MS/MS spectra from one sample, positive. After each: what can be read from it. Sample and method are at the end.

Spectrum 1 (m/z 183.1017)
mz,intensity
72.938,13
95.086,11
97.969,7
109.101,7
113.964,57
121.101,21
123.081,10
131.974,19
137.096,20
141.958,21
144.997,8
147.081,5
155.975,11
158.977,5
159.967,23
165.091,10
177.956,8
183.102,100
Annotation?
Composition C10H15O3+; not identified further. A better scan would help confirm this. Retention 4.2 min.

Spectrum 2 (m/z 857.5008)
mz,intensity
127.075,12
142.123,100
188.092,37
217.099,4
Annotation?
Best ion formula, uncertain: C43H73N2O15+. Likely class: Organooxygen compounds. (p = 0.74). Retention 4.7 min.
Peak formulas, by exact mass: 188.092 C8H14NO4+; 142.123 C8H16NO+; 127.075 C7H11O2+

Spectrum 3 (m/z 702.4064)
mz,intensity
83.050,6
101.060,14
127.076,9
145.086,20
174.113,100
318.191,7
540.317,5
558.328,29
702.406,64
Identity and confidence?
[M+H]+ of C35H59NO13; best candidate, uncertain: Turimycin, COC1C(O)CC(=O)OC(C)CC=CC=CC(O)C(C)CC(CC=O)C1OC1OC(C)C(OC2CC(C)(O)C(O)C(C)O2)C(N(C)C)C1O. Likely class: Organooxygen compounds. (p = 0.57). Retention 4.5 min.
Peak formulas, by exact mass: 702.406 C35H60NO13+ precursor; 558.328 C28H48NO10+; 540.317 C28H46NO9+; 318.191 C15H28NO6+; 174.113 C8H16NO3+; 145.086 C7H13O3+; 127.076 C7H11O2+; 101.060 C5H9O2+; 83.050 C5H7O+
Possible structures for C35H59NO13 [M+H]+ (probability): Turimycin, COC1C(O)CC(=O)OC(C)CC=CC=CC(O)C(C)CC(CC=O)C1OC1OC(C)C(OC2CC(C)(O)C(O)C(C)O2)C(N(C)C)C1O 0.57; COC1C(O)CC(=O)OC(C)CC=CC=CC(O)C(C)CC(C(C)=O)C1OC1OC(C)C(OC2CC(C)(O)C(O)C(C)O2)C(N(C)C)C1O 0.03; something else 0.40

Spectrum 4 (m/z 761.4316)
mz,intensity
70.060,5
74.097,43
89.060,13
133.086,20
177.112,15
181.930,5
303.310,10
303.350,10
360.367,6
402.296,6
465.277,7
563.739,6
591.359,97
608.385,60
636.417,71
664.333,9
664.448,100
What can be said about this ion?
Low-mass fragments fit 133.086 C6H13O3+, 89.060 C4H9O2+. Often a marker: 133.086 (polyethylene glycol unit); isomers are possible. Formula: undetermined. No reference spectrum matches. Retention 4.2 min.

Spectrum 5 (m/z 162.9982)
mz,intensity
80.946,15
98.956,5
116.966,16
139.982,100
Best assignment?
Likely inorganic or metal-containing ion. (p = 0.80). Retention 4.5 min.

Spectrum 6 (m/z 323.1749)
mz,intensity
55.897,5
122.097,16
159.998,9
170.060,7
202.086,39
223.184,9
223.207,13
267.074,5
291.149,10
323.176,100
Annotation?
C20H23N2O2+; most likely C20H22N2O2 as [M+H]+. No structure assigned. (p = 0.78). Retention 4.6 min.
Peak formulas, by exact mass: 323.176 C20H23N2O2+ precursor; 291.149 C19H19N2O+ loss of CH4O; 202.086 C12H12NO2+; 170.060 C11H8NO+; 122.097 C8H12N+
Possible structures for C20H22N2O2 [M+H]+ (probability): Akuammicine, CC=C1CN2CCC34C(=Nc5ccccc53)C(C(=O)OC)C1CC24 0.22; something else 0.78

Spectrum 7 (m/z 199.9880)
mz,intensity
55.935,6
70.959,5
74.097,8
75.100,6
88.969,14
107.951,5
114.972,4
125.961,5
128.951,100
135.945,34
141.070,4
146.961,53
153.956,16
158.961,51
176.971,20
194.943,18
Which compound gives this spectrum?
Likely inorganic or metal-containing ion. (p = 0.80). Retention 4.5 min.

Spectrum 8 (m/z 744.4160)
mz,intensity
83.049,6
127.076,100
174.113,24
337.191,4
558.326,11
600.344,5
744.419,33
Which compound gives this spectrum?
Tentatively Leucomycin A9, COC1C(O)CC(=O)OC(C)CC=CC=CC(O)C(C)CC(CC=O)C1OC1OC(C)C(OC2CC(C)(O)C(OC(C)=O)C(C)O2)C(N(C)C)C1O or a related isomer (C37H61NO14, [M+H]+). Likely class: Organooxygen compounds. (p = 0.51). Retention 4.6 min.
Peak formulas, by exact mass: 744.419 C37H62NO14+ precursor; 558.326 C28H48NO10+; 174.113 C8H16NO3+; 127.076 C7H11O2+; 83.049 C5H7O+
Possible structures for C37H61NO14 [M+H]+ (probability): Leucomycin A9, COC1C(O)CC(=O)OC(C)CC=CC=CC(O)C(C)CC(CC=O)C1OC1OC(C)C(OC2CC(C)(O)C(OC(C)=O)C(C)O2)C(N(C)C)C1O 0.24; COC1C(O)CC(=O)OC(C)CC=CC=CC(O)C(C)CC(CC=O)C1OC1OC(C)C(OC2CC(C)(OC(C)=O)C(O)C(C)O2)C(N(C)C)C1O 0.20; something else 0.56

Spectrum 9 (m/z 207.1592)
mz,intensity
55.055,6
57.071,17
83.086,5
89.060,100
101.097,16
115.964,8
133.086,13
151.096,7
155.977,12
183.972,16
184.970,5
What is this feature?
[M+H]+ of C10H22O4, probably Triethylene glycol monobutyl ether, CCCCOCCOCCOCCO. Likely class: Organooxygen compounds. (p = 0.89). Retention 4.4 min.
Peak formulas, by exact mass: 151.096 C6H15O4+ from *OCCOCCOCCO; 133.086 C6H13O3+ from *CCOCCOCCO; 101.097 C6H13O+ from *CCOCCCC; 89.060 C4H9O2+ from *CCOCCO; 83.086 C6H11+; 57.071 C4H9+ from *CCCC; 55.055 C4H7+
Possible structures for C10H22O4 [M+H]+ (probability): Triethylene glycol monobutyl ether, CCCCOCCOCCOCCO 0.89; something else 0.11

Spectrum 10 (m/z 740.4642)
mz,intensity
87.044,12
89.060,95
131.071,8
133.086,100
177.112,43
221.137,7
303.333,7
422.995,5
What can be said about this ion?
[M+NH4]+ of C32H66O17, probably HO-PEG16-OH, OCCOCCOCCOCCOCCOCCOCCOCCOCCOCCOCCOCCOCCOCCOCCOCCO. Likely class: Organooxygen compounds. (p = 0.82). Retention 4.3 min.
Peak formulas, by exact mass: 177.112 C8H17O4+ from *CCOCCOCCOCCO; 133.086 C6H13O3+ from *CCOCCOCCO; 131.071 C6H11O3+; 89.060 C4H9O2+ from *CCOCCO; 87.044 C4H7O2+
Possible structures for C32H66O17 [M+NH4]+ (probability): HO-PEG16-OH, OCCOCCOCCOCCOCCOCCOCCOCCOCCOCCOCCOCCOCCOCCOCCOCCO 0.82; something else 0.18

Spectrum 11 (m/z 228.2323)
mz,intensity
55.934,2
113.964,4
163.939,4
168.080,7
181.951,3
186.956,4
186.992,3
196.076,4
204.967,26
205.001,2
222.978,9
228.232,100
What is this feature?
Best ion formula, uncertain: C14H30NO+. Retention 4.5 min.

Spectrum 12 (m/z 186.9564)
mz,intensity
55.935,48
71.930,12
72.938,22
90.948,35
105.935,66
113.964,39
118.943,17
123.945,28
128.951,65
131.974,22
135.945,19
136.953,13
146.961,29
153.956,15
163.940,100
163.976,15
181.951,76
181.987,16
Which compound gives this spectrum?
Likely inorganic or metal-containing ion. (p = 0.80). Retention 4.3 min.

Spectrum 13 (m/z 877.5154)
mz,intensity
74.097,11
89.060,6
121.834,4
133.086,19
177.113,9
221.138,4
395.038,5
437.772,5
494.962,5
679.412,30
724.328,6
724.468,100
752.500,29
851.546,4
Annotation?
Low-mass fragments fit 133.086 C6H13O3+, 89.060 C4H9O2+. Often a marker: 133.086 (polyethylene glycol unit); isomers are possible. Formula: undetermined. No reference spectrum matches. Retention 4.5 min.

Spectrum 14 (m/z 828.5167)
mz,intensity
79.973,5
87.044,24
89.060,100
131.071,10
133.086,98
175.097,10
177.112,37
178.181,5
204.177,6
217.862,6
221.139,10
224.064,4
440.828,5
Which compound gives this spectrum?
[M+NH4]+ of C36H74O19; best candidate, uncertain: OCCOCCOCCOCCOCCOCCOCCOCCOCCOCCOCCOCCOCCOCCOCCOCCOCCOCCO. Likely class: Organooxygen compounds. (p = 0.69). Retention 4.6 min.
Peak formulas, by exact mass: 221.139 C10H21O5+; 177.112 C8H17O4+; 175.097 C8H15O4+; 133.086 C6H13O3+; 131.071 C6H11O3+; 89.060 C4H9O2+; 87.044 C4H7O2+
Possible structures for C36H74O19 [M+NH4]+ (probability): OCCOCCOCCOCCOCCOCCOCCOCCOCCOCCOCCOCCOCCOCCOCCOCCOCCOCCO 0.69; something else 0.31

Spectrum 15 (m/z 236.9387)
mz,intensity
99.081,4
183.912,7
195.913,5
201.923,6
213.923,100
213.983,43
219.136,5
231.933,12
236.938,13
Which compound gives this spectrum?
Likely inorganic or metal-containing ion. (p = 0.80). Retention 4.7 min.

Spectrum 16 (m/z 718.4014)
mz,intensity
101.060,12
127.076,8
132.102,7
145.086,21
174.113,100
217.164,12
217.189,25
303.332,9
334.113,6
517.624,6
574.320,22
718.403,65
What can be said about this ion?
Low-mass fragments fit 174.113 C8H16NO3+, 145.086 C7H13O3+, 132.102 C6H14NO2+, 127.076 C7H11O2+, 101.060 C5H9O2+. Formula: undetermined. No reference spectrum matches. Retention 4.3 min.

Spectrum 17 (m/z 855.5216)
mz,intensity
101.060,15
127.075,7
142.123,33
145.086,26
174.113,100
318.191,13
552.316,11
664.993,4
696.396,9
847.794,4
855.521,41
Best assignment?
Tentatively C=COC1C(O)CC(=O)OC(C)CC=CC=CC(OC2CCC(N(C)C)C(C)O2)C(C)CC(CC=O)C1OC1OC(C)C(OC2CC(C)(O)C(O)C(C)O2)C(N(C)C)C1O or a related isomer (C44H74N2O14, [M+H]+). Likely class: Organooxygen compounds. (p = 0.52). Retention 4.3 min.
Peak formulas, by exact mass: 855.521 C44H75N2O14+ precursor; 696.396 C36H58NO12+; 552.316 C29H46NO9+; 318.191 C15H28NO6+; 174.113 C8H16NO3+; 145.086 C7H13O3+; 142.123 C8H16NO+; 127.075 C7H11O2+; 101.060 C5H9O2+
Possible structures for C44H74N2O14 [M+H]+ (probability): C=COC1C(O)CC(=O)OC(C)CC=CC=CC(OC2CCC(N(C)C)C(C)O2)C(C)CC(CC=O)C1OC1OC(C)C(OC2CC(C)(O)C(O)C(C)O2)C(N(C)C)C1O 0.35; 17-Methylenespiramycin, C=C(C=O)C1CC(C)C(OC2CCC(N(C)C)C(C)O2)C=CC=CCC(C)OC(=O)CC(O)C(OC)C1OC1OC(C)C(OC2CC(C)(O)C(O)C(C)O2)C(N(C)C)C1O 0.29; CC(=O)OC1CC(=O)OC(C)CC=CC=CC(OC2CCC(N(C)C)C(C)O2)C(C)CC(CC=O)C(OC2OC(C)C(OC3CC(C)(O)C(O)C(C)O3)C(N(C)C)C2O)C1 0.03; something else 0.33

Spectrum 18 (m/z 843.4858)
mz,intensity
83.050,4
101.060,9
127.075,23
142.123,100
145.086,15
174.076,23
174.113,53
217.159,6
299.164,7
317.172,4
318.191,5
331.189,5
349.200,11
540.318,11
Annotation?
Best ion formula, uncertain: C42H71N2O15+. (p = 0.90). Retention 4.4 min.
Peak formulas, by exact mass: 540.318 C28H46NO9+; 349.200 C20H29O5+; 318.191 C15H28NO6+; 299.164 C19H23O3+; 217.159 C15H21O+; 174.113 C8H16NO3+; 174.076 C7H12NO4+; 145.086 C7H13O3+; 142.123 C8H16NO+; 127.075 C7H11O2+; 101.060 C5H9O2+; 83.050 C5H7O+

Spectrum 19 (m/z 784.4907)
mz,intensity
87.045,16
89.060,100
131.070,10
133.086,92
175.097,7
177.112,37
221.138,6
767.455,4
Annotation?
[M+NH4]+ of C34H70O18, probably HO-PEG17-OH, OCCOCCOCCOCCOCCOCCOCCOCCOCCOCCOCCOCCOCCOCCOCCOCCOCCO. Likely class: Organooxygen compounds. (p = 0.87). Retention 4.4 min.
Peak formulas, by exact mass: 221.138 C10H21O5+ from *CCOCCOCCOCCOCCO; 177.112 C8H17O4+ from *CCOCCOCCOCCO; 175.097 C8H15O4+; 133.086 C6H13O3+ from *CCOCCOCCO; 131.070 C6H11O3+; 89.060 C4H9O2+ from *CCOCCO; 87.045 C4H7O2+
Possible structures for C34H70O18 [M+NH4]+ (probability): HO-PEG17-OH, OCCOCCOCCOCCOCCOCCOCCOCCOCCOCCOCCOCCOCCOCCOCCOCCOCCO 0.87; something else 0.13

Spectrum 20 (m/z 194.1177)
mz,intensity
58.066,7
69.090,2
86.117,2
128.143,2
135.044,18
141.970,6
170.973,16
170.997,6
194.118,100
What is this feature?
Composition C11H16NO2+; not identified further. A better scan would help confirm this. Retention 4.3 min.

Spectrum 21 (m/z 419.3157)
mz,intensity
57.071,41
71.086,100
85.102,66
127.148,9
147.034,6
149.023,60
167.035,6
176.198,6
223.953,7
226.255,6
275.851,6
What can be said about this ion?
C26H43O4+; most likely C26H42O4 as [M+H]+. No structure assigned. Likely class: Benzene and substituted derivatives. (p = 0.96). Retention 4.3 min.
Peak formulas, by exact mass: 149.023 C8H5O3+; 127.148 C9H19+; 85.102 C6H13+; 71.086 C5H11+; 57.071 C4H9+
Possible structures for C26H42O4 [M+H]+ (probability): Diisononyl phthalate, CC(C)CCCCCCOC(=O)c1ccccc1C(=O)OCCCCCCC(C)C 0.30; Bis(3,5,5-trimethylhexyl) phthalate, CC(CCOC(=O)c1ccccc1C(=O)OCCC(C)CC(C)(C)C)CC(C)(C)C 0.05; bis(2,4-dimethylheptyl) benzene-1,2-dicarboxylate, CCCC(C)CC(C)COC(=O)c1ccccc1C(=O)OCC(C)CC(C)CCC 0.03; something else 0.62

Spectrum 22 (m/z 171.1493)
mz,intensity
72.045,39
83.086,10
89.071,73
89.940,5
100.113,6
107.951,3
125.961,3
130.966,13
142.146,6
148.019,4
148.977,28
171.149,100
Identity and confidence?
[M+H]+ of C9H18N2O; best candidate, uncertain: 3-Cyclohexyl-1,1-dimethylurea, CN(C)C(=O)NC1CCCCC1. (p = 0.58). Retention 4.3 min.
Peak formulas, by exact mass: 171.149 C9H19N2O+ precursor; 100.113 C6H14N+ loss of C3H5NO; 89.071 C3H9N2O+ loss of C6H10; 83.086 C6H11+ loss of C3H8N2O; 72.045 C3H6NO+ loss of C6H13N
Possible structures for C9H18N2O [M+H]+ (probability): 3-Cyclohexyl-1,1-dimethylurea, CN(C)C(=O)NC1CCCCC1 0.58; something else 0.42

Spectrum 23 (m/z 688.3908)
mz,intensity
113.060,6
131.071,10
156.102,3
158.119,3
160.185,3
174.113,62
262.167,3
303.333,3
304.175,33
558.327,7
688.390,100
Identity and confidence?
Ranked ion formulas (unconfirmed): C34H58NO13+ (score 0.69, explains 73%). Under C34H58NO13+: fragment formulas: 558.327 C28H48NO10+, 304.175 C14H26NO6+, 174.113 C8H16NO3+, 156.102 C8H14NO2+, 131.071 C6H11O3+, 113.060 C6H9O2+. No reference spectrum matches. Retention 4.4 min.

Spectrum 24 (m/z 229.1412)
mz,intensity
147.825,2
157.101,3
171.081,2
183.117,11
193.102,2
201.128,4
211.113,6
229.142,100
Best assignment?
Composition C10H22NaO4+; not identified further. Another ion of the same compound would help confirm this. Retention 4.4 min.

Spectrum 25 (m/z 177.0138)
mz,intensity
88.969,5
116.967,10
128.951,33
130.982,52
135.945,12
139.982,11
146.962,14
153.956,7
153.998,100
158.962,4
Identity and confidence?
Likely inorganic or metal-containing ion. (p = 0.80). Retention 4.2 min.

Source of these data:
Acquired on: Q Exactive HF
Preparation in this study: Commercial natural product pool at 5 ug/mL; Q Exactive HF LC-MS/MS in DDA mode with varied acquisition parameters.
Sample: material: commercial natural products pool; dose: 5 ug/mL; method: DDA, NCE 20
Study: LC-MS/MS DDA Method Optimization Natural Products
Tags: Natural compounds, Parameters, DDA
